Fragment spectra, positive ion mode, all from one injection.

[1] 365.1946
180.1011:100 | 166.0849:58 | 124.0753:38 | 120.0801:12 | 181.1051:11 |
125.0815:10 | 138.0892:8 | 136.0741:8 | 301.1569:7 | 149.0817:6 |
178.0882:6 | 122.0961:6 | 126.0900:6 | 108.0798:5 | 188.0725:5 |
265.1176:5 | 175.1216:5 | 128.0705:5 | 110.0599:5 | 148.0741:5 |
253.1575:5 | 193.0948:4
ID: By mass alone: 149.0817 C7H9N4+, 124.0753 C7H10NO+, 122.0961 C8H12N+, 120.0801 C8H10N+, 108.0798 C7H10N+. Formula: undetermined. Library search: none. Retention 3.5 min.

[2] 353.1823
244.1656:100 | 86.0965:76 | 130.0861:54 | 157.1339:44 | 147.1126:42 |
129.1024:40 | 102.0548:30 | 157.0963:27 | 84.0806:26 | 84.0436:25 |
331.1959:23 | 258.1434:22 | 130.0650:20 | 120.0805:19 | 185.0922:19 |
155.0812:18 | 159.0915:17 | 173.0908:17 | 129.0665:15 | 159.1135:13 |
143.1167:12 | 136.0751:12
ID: By mass alone: 159.0915 C10H11N2+, 157.1339 C8H17N2O+, 155.0812 C7H11N2O2+, 147.1126 C6H15N2O2+, 130.0861 C6H12NO2+, 130.0650 C9H8N+, 129.1024 C6H13N2O+, 120.0805 C8H10N+, 102.0548 C4H8NO2+, 86.0965 C5H12N+, 84.0806 C5H10N+, 84.0436 C4H6NO+. Often a marker: 159.0915 (tryptophan immonium), 130.0650 (indole methylene), 120.0805 (phenylalanine immonium); isomers are possible. Formula: undetermined. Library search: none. Retention 3.1 min.

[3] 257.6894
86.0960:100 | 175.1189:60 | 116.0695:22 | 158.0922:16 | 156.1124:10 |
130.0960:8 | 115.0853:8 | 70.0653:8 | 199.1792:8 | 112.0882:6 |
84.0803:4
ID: Formula: undetermined. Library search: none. Retention 3.4 min.

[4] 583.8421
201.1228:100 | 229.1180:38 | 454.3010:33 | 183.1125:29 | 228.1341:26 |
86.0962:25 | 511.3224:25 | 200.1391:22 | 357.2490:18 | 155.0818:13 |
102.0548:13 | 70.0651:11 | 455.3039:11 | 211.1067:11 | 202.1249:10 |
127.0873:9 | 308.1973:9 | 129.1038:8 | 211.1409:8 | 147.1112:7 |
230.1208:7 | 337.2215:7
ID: By mass alone: 102.0548 C4H8NO2+, 86.0962 C5H12N+, 70.0651 C4H8N+. Often a marker: 86.0962 (leucine or isoleucine immonium); isomers are possible. Formula: undetermined. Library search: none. Retention 3.9 min.

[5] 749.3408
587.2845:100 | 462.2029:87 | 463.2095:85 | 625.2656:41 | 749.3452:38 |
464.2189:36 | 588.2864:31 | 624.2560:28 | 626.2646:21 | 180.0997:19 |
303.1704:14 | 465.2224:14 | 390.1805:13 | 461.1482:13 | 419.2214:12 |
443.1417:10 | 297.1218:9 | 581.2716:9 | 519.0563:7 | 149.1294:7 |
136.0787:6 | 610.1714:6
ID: Ranked ion formulas (unconfirmed): C40H53N4O6S2+ 0.21. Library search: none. Retention 4.8 min.

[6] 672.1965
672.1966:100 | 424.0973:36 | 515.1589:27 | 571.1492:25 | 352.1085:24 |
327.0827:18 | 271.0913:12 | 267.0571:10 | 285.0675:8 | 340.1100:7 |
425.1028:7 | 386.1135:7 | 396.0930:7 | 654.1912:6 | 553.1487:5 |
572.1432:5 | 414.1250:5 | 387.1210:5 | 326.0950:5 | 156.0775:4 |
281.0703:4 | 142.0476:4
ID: C24H35N5NaO16+; most likely C24H35N5O16 as [M+Na]+. No structure assigned. (p = 0.90). Retention 2.9 min.
Chance of each structure for C24H35N5O16 [M+Na]+: CC(=O)NC(CC(=O)O)C(=O)NC(CCC(=O)O)C(=O)NC(CC(=O)O)C(=O)NC(CCC(=O)O)C(=O)NC(C(=O)O)C(C)O (in silico): 22%; something else: 78%
Fragment ions: m/z 142.0476 C4H9NNaO3+; m/z 156.0775 C9H11NNa+; m/z 271.0913 C11H15N2O6+; m/z 396.0930 C17H18NO10+; m/z 672.1966 C24H35N5NaO16+ precursor

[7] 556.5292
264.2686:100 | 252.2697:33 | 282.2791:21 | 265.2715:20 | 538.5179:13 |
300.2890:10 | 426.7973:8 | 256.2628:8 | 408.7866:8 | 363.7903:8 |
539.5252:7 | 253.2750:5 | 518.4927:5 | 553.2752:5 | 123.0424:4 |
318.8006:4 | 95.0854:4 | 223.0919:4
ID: A weak lead: Cer 34:0;O3, C34H69NO4, [M+H]+. (p = 0.57). Retention 10.6 min.
Fragment ions: m/z 95.0854 C7H11+; m/z 256.2628 C16H34NO+; m/z 264.2686 C18H34N+; m/z 282.2791 C18H36NO+; m/z 300.2890 C18H38NO2+; m/z 538.5179 C34H68NO3+ loss of H2O

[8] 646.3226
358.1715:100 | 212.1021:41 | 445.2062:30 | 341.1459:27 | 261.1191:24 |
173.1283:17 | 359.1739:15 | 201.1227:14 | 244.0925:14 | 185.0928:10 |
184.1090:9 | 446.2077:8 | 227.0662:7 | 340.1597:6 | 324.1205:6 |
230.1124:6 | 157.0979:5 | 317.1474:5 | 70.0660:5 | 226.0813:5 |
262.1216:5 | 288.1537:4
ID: By mass alone: 173.1283 C8H17N2O2+. Ranked ion formulas (unconfirmed): C35H44N5O7+ 0.10. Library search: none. Retention 3.1 min.

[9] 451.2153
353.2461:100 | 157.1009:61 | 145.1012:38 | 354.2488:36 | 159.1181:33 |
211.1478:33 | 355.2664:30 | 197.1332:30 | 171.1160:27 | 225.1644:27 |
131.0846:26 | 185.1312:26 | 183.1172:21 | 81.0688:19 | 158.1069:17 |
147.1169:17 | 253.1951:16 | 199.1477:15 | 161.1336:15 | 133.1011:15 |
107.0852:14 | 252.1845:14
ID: By mass alone: 171.1160 C13H15+, 157.1009 C12H13+, 147.1169 C11H15+, 145.1012 C11H13+, 133.1011 C10H13+, 131.0846 C10H11+, 107.0852 C8H11+. Formula: undetermined. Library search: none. Retention 4.9 min.

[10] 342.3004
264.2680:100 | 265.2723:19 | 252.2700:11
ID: Probably Cer 20:1;O2, C20H39NO3, as [M+H]+. (p = 0.79). Retention 7.4 min.
Fragment ions: m/z 264.2680 C18H34N+ loss of C2H6O3

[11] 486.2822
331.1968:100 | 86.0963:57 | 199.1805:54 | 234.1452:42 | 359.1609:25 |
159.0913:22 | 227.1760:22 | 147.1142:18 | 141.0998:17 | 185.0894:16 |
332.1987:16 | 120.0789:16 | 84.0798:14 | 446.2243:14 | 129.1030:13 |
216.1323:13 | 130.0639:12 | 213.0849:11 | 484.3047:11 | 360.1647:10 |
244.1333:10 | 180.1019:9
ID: By mass alone: 159.0913 C10H11N2+, 86.0963 C5H12N+. Often a marker: 159.0913 (tryptophan immonium), 86.0963 (leucine or isoleucine immonium); isomers are possible. Formula: undetermined. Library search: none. Retention 4.1 min.

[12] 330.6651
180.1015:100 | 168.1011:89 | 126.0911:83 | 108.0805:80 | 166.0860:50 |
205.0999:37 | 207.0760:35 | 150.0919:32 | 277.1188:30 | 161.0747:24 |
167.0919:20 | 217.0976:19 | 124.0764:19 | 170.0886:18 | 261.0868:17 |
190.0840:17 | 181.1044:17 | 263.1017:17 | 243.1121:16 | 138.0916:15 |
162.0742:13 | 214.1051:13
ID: By mass alone: 126.0911 C7H12NO+, 108.0805 C7H10N+. Formula: undetermined. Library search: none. Retention 3.7 min.

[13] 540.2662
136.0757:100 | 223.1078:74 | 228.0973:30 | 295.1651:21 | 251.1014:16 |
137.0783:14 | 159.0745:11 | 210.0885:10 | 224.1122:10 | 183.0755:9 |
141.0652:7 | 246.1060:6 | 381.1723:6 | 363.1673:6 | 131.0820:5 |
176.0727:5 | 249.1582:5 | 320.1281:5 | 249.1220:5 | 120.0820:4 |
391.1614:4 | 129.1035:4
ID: [M+H]+ of C24H37N5O9; a weak lead is CCC(C)C(NC(=O)C(C)NC(=O)C(Cc1ccc(O)cc1)NC(=O)C(N)CO)C(=O)NC(CO)C(=O)O or something close to it. Class: Polypeptides. (p = 0.51). Retention 3.5 min.
Fragment ions: m/z 131.0820 C5H11N2O2+; m/z 136.0757 C8H10NO+; m/z 141.0652 C6H9N2O2+; m/z 183.0755 C8H11N2O3+; m/z 210.0885 C11H14O4+•; m/z 223.1078 C11H15N2O3+; m/z 228.0973 C9H14N3O4+; m/z 249.1220 C13H17N2O3+; m/z 251.1014 C12H15N2O4+; m/z 295.1651 C15H23N2O4+; m/z 391.1614 C18H23N4O6+

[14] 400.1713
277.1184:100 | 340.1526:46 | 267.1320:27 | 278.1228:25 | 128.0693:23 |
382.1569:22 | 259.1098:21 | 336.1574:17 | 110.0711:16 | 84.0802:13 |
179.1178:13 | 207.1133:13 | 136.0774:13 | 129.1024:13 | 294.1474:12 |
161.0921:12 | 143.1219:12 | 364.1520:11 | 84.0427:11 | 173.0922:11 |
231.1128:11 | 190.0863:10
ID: By mass alone: 161.0921 C6H13N2O3+, 129.1024 C6H13N2O+, 110.0711 C5H8N3+, 84.0802 C5H10N+. Often a marker: 110.0711 (histidine immonium); isomers are possible. Formula: undetermined. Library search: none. Retention 3.0 min.

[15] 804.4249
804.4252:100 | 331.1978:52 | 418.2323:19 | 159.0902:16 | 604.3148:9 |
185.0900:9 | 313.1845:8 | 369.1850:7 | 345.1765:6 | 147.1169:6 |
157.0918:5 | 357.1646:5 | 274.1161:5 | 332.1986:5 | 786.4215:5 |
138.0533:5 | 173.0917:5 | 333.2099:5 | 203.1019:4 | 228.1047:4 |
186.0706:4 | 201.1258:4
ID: By mass alone: 173.0917 C7H13N2O3+, 147.1169 C11H15+. Formula: undetermined. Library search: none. Retention 3.3 min.

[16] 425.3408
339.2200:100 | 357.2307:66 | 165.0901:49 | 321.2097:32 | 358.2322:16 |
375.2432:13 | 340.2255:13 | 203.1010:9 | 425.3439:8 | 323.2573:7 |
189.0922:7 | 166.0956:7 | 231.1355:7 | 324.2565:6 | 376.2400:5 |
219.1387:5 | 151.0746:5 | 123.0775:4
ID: Tentative composition C29H45O2+. Much of the strong signal is not assigned to this ion. Retention 7.5 min.

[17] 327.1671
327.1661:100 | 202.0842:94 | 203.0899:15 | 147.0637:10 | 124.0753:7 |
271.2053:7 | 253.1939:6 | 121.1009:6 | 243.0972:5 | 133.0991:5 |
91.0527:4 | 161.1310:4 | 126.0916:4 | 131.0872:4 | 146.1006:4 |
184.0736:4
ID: Tentatively methyl (2S)-2-(cyclohexylcarbamoylamino)-3-phenylpropanoate, COC(=O)C(Cc1ccccc1)NC(=O)NC1CCCCC1 (C17H24N2O3, [M+Na]+). This ion alone may not settle the call. (p = 0.52). Retention 4.7 min.
Fragment ions: m/z 121.1009 C9H13+; m/z 124.0753 C7H10NO+; m/z 126.0916 C7H12NO+; m/z 184.0736 C10H11NNaO+; m/z 202.0842 C10H13NNaO2+; m/z 327.1661 C17H24N2NaO3+ precursor

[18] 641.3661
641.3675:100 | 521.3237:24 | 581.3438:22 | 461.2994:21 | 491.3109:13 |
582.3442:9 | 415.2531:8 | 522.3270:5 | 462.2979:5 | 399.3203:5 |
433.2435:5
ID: C35H54NaO9+; most likely C35H54O9 as [M+Na]+. No structure assigned. (p = 0.80). Retention 7.2 min.
Chance of each structure for C35H54O9 [M+Na]+: CC(=O)OC1CC2C(=O)CC3C(CCC4(C)C(C(C)C(OC(C)=O)C(CC(C)C)OC(C)=O)CCC34)C2(C)CC1OC(C)=O: 18%; CC(=O)OC1CCC2(C)C(C1)C(=O)CC1C2CCC2(C)C1CC(OC(C)=O)C2C(C)CC(OC(C)=O)C(OC(C)=O)C(C)C: 10%; CC(=O)OCC12CCC3C(CCC4CC(=O)CCC43C)C1CC(O)C21OC1(C)C(OC(C)=O)C(C)C(C)C(C)(C)OC(C)=O: 6%; CC(=O)OCC(CCCC(C)C1CCC2C3C(OC(C)=O)CC4CC(OC(C)=O)CCC4(C)C3CC(=O)C12C)COC(C)=O (in silico): 6%; something else: 60%
Fragment ions: m/z 433.2435 C21H37O9+; m/z 462.2979 C27H42O6+•; m/z 491.3109 C30H44NaO4+; m/z 581.3438 C33H50NaO7+ loss of C2H4O2; m/z 641.3675 C35H54NaO9+ precursor

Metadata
Species: Acinonyx jubatus
Instrument: maXis
Treatment: diet change to new meat diet
Time: DAY 20
Health: healthy
Material: feces
Method: C18 positive ESI maXis
Project: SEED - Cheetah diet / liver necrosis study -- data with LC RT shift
